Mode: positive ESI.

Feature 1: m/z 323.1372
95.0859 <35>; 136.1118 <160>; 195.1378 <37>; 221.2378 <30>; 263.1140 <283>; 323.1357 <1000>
Likely formula C17H20N2O3 ([M+Na]+, ion C17H20N2NaO3+). tR 36.5 min.
Peaks:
323.1357 C17H20N2NaO3+ precursor
263.1140 C15H16N2NaO+ (C2H4O2 lost)
136.1118 C9H14N+
95.0859 C7H11+

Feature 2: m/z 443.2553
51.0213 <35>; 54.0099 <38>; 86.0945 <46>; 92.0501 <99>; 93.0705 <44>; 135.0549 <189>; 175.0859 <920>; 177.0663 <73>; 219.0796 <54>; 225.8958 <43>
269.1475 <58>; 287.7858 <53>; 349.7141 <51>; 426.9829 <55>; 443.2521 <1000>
Likely formula C25H34N2O5 ([M+H]+, ion C25H35N2O5+). tR 36.5 min.
Peaks:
443.2521 C25H35N2O5+ precursor
219.0796 C16H11O+
177.0663 C9H9N2O2+
175.0859 C10H11N2O+
135.0549 C7H7N2O+
93.0705 C7H9+
92.0501 C6H6N+

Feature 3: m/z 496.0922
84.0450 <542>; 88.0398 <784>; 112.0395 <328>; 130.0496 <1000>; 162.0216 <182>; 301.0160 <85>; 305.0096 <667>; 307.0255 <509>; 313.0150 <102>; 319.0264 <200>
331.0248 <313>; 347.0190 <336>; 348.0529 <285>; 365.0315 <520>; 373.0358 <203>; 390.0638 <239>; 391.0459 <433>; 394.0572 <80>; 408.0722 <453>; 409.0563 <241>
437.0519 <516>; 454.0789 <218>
Best ion formula, uncertain: C22H18N5O7S+. tR 36.5 min.
Peaks:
454.0789 C20H16N5O6S+ (C2H2O lost)
437.0519 C20H13N4O6S+ (C2H5NO lost)
313.0150 C16H9O5S+
307.0255 C14H11O6S+
162.0216 C5H8NO3S+
130.0496 C5H8NO3+
112.0395 C5H6NO2+
88.0398 C3H6NO2+
84.0450 C4H6NO+

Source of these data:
Sample origin: Streptomyces coelicolor
Instrument: Diones UltiMate 3000
Preparation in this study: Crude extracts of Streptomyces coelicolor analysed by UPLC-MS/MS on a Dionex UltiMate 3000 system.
Title: Streptomyces data August 2019
MassIVE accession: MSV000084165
